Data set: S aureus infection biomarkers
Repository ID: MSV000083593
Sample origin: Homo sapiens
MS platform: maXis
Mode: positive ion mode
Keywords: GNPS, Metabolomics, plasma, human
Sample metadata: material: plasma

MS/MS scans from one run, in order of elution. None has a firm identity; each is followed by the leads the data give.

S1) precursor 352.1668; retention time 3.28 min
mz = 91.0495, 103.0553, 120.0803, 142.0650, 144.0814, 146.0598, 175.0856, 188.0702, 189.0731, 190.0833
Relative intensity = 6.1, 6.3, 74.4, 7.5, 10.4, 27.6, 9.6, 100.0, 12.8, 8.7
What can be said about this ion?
Fragment formulas: 188.0702 C11H10NO2+, 146.0598 C9H8NO+, 120.0803 C8H10N+. Likely H-phe-trp-oh, NC(Cc1ccccc1)C(=O)NC(Cc1c[nH]c2ccccc12)C(=O)O or a close isomer (C20H21N3O3, [M+H]+).
Possible structures for C20H21N3O3 [M+H]+ (probability): 86% H-phe-trp-oh, NC(Cc1ccccc1)C(=O)NC(Cc1c[nH]c2ccccc12)C(=O)O; 14% something else

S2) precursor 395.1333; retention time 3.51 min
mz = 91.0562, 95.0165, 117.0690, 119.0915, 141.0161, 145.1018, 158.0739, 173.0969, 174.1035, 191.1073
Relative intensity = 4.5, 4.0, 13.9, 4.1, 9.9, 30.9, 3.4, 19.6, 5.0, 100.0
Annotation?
Fragment formulas: 191.1073 C12H15O2+, 145.1018 C11H13+. Ion formula probably C19H23O9+.

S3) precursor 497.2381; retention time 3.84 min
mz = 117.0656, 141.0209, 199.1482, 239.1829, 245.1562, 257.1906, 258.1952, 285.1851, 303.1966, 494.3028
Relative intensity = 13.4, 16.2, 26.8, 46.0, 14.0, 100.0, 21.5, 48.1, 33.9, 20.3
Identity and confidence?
Low-mass fragments fit 117.0656 C4H9N2O2+.

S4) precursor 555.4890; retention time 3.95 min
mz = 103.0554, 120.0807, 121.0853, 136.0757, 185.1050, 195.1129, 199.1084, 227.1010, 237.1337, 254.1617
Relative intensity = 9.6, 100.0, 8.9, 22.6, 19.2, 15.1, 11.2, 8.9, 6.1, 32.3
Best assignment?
Assigned ions: 136.0757 C8H10NO+, 120.0807 C8H10N+. Ion formula probably C36H63N2O2+.

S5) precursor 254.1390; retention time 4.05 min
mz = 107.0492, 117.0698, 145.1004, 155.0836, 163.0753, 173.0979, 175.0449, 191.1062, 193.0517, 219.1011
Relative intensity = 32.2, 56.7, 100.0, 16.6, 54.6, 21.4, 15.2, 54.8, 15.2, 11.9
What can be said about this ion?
Assigned ions: 191.1062 C12H15O2+, 145.1004 C11H13+, 117.0698 C9H9+. [M+NH4]+ of C13H16O4, probably Ibuprofen carboxy acid, CC(Cc1ccc(C(C)C(=O)O)cc1)C(=O)O.
Possible structures for C13H16O4 [M+NH4]+ (probability): 83% Ibuprofen carboxy acid, CC(Cc1ccc(C(C)C(=O)O)cc1)C(=O)O; 4% 2-[3-(1-carboxyethyl)-5-methylphenyl]propanoic acid, Cc1cc(C(C)C(=O)O)cc(C(C)C(=O)O)c1; 13% something else

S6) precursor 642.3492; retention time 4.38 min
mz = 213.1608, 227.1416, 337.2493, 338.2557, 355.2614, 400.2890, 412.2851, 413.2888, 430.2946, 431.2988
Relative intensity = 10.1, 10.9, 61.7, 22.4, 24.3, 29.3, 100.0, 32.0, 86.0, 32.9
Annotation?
Fragments: 430.2946 C26H40NO4+, 412.2851 C26H38NO3+, 355.2614 C24H35O2+, 338.2557 C16H36NO6+. Tentatively CC(CCC(=O)NCC(=O)O)C1CCC2C3C(O)CC4CC(OC5OC(C(=O)O)C(O)C(O)C5O)CCC4(C)C3CC(O)C12C or a related isomer (C32H51NO12, [M+H]+).
Possible structures for C32H51NO12 [M+H]+ (probability): 38% CC(CCC(=O)NCC(=O)O)C1CCC2C3C(O)CC4CC(OC5OC(C(=O)O)C(O)C(O)C5O)CCC4(C)C3CC(O)C12C; 4% CC(CCC(=O)NCC(=O)O)C1CCC2C3C(O)CC4CC(O)CCC4(C)C3CC(OC3OC(C(=O)O)C(O)C(O)C3O)C12C (in silico); 4% CC(CCC(=O)NCC(=O)O)C1CCC2C3CCC4CC(OC5OC(C(=O)O)C(O)C(O)C5O)CC(O)C4(C)C3CC(O)C12C; 54% something else

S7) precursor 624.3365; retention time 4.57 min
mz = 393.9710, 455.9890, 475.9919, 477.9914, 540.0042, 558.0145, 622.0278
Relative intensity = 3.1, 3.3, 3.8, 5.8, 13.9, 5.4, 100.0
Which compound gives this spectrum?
Ion formula probably C32H50NO11+. This spectrum alone may not be enough to confirm it. Some main peaks are unassigned, so the spectrum may be mixed.

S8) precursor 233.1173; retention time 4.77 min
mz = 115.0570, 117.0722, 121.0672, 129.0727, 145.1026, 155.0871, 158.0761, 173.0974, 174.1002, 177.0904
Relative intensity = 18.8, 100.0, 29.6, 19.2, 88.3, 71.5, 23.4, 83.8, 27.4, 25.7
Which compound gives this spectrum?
Neutral losses: C2H4O2 to 173.0974. Low-mass fragments fit 155.0871 C12H11+, 145.1026 C11H13+.

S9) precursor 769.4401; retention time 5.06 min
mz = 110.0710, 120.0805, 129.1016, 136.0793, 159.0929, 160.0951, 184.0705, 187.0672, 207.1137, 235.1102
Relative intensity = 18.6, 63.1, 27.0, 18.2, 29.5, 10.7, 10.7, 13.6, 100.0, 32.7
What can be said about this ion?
Low-mass fragments fit 120.0805 C8H10N+. Possible markers: 120.0805 (phenylalanine immonium).

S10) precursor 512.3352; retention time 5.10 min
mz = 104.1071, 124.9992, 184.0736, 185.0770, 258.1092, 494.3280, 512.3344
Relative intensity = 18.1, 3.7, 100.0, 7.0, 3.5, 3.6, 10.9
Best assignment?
Fragment formulas: 184.0736 C5H15NO4P+, 104.1071 C5H14NO+. A weak lead: LPC 16:0;O, C24H50NO8P, [M+H]+.

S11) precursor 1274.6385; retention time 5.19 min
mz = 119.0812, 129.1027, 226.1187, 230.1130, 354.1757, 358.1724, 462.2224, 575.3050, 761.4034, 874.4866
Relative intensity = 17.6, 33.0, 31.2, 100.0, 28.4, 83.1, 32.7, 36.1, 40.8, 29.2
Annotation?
Low-mass fragments fit 119.0812 C4H11N2O2+.

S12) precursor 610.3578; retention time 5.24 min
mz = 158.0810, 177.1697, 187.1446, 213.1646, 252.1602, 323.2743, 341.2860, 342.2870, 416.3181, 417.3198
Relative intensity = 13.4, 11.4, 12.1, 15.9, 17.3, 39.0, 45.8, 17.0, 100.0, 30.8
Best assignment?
Main product ions: 416.3181 C26H42NO3+, 341.2860 C24H37O+. Tentatively CC(CCC(=O)NCC(=O)O)C1CCC2C3CCC4CC(OC5OC(C(=O)O)C(O)C(O)C5O)CCC4(C)C3CCC12C or a related isomer (C32H51NO10, [M+H]+).
Possible structures for C32H51NO10 [M+H]+ (probability): 53% CC(CCC(=O)NCC(=O)O)C1CCC2C3CCC4CC(OC5OC(C(=O)O)C(O)C(O)C5O)CCC4(C)C3CCC12C; 47% something else

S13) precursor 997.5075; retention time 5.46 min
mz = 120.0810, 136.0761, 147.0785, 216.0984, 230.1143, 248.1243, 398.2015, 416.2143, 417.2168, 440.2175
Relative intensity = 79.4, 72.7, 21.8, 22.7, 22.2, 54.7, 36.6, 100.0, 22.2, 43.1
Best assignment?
Low-mass fragments fit 120.0810 C8H10N+. Possible markers: 120.0810 (phenylalanine immonium).

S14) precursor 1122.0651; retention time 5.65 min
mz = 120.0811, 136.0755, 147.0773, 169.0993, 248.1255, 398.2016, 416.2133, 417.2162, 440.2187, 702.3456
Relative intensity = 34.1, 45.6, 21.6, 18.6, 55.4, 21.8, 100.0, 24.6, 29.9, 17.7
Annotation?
Low-mass fragments fit 120.0811 C8H10N+. Possible markers: 120.0811 (phenylalanine immonium).

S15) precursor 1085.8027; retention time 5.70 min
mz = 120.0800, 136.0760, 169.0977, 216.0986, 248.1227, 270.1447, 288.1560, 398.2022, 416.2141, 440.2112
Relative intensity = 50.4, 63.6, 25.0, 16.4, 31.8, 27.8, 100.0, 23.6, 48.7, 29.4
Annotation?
No confident match or formula.

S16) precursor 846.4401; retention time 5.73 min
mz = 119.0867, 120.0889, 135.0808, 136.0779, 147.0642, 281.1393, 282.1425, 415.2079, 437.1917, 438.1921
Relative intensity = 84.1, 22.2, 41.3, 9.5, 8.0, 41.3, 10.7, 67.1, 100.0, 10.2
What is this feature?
Ion formula probably C48H64NO12+. Another ion of the same compound would help confirm this.

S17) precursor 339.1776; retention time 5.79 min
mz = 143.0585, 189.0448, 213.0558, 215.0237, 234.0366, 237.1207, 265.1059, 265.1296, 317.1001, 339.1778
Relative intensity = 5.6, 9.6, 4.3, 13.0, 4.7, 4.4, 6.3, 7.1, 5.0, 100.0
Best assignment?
Ion formula C16H28NaO6+; adduct and structure open. Another ion of the same compound would help confirm this.

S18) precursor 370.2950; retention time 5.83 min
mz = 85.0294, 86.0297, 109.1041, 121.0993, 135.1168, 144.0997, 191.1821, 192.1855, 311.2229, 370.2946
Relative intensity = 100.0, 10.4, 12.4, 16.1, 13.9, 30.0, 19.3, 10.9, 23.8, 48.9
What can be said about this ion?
A weak lead: CAR 14:1, C21H40NO4, [M]+. A better scan would help confirm this.

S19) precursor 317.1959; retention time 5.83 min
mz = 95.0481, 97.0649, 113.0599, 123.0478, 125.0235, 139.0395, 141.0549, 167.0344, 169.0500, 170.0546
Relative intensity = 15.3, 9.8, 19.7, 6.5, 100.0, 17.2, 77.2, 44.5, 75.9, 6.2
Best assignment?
Ion C16H29O6+, likely [M+H]+ of C16H28O6; structure open. A better scan would help confirm this.

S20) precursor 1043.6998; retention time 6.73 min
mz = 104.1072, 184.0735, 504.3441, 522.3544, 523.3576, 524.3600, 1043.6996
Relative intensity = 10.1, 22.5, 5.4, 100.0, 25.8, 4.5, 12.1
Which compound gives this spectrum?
Fragments: 184.0735 C5H15NO4P+, 104.1072 C5H14NO+. Ion formula C52H105N2O14P2+; adduct and structure open. Some main peaks are unassigned, so the spectrum may be mixed.

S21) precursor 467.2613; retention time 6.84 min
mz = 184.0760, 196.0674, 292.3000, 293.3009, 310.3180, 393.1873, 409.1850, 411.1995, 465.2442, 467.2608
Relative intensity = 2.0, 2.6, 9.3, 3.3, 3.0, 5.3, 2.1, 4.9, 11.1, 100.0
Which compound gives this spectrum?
Peaks explained: 411.1995 C19H32NaO8+, 409.1850 C19H30NaO8+, 393.1873 C19H30NaO7+. Ion formula probably C23H40NaO8+.

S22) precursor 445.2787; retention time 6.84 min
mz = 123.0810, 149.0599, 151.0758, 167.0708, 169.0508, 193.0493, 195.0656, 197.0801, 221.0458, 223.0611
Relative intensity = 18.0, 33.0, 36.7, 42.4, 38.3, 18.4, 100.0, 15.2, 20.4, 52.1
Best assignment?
No confident match or formula.

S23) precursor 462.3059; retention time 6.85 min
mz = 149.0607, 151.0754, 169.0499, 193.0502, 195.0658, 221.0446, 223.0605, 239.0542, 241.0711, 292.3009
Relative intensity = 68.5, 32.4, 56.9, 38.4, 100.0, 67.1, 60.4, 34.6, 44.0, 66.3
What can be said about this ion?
Peaks explained: 221.0446 C11H9O5+, 195.0658 C10H11O4+, 149.0607 C9H9O2+. Ion formula probably C23H44NO8+.

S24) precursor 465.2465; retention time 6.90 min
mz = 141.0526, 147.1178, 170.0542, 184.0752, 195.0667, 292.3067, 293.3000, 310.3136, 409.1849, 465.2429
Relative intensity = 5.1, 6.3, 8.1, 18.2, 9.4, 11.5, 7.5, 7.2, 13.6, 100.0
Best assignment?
Neutral losses: C4H8 to 409.1849. Low-mass fragments fit 147.1178 C11H15+.

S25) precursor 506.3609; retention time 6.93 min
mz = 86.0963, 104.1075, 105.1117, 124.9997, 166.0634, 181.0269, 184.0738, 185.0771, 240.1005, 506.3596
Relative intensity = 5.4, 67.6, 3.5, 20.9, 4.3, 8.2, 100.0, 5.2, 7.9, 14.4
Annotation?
Assigned ions: 184.0738 C5H15NO4P+, 181.0269 C5H10O5P+, 124.9997 C2H6O4P+, 104.1075 C5H14NO+. A weak lead: LPC O-18:2, C26H52NO6P, [M+H]+.

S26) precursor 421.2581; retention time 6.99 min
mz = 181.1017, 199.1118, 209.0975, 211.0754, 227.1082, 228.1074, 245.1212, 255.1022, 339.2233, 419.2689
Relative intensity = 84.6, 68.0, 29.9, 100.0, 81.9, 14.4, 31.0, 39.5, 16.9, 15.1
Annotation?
No confident match or formula.

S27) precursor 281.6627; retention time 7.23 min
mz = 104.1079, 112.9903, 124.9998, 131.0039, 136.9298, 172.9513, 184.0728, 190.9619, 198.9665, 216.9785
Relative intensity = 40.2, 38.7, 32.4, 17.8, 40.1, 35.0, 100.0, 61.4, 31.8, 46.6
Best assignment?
No annotation.

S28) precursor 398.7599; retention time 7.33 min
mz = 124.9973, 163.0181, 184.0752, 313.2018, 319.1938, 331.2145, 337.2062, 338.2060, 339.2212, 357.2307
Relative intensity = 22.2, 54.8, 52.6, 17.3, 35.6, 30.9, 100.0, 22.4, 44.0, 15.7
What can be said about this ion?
Not annotated.

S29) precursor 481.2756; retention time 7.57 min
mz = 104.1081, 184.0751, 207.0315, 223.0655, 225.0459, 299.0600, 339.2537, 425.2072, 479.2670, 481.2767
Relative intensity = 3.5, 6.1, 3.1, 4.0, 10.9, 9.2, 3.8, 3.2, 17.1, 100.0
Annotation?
Reads as siloxane background ion. A better scan would help confirm this.

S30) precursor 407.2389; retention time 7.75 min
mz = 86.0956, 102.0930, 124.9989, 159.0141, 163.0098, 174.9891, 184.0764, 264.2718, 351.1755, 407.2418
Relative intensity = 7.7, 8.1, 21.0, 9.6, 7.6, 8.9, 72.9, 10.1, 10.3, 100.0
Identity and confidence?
Candidate ion formulas, none certain: C18H35N2O8+ (score 0.10, explains 65%). Neutral losses: C4H8 to 351.1755. Low-mass fragments fit 86.0956 C5H12N+.
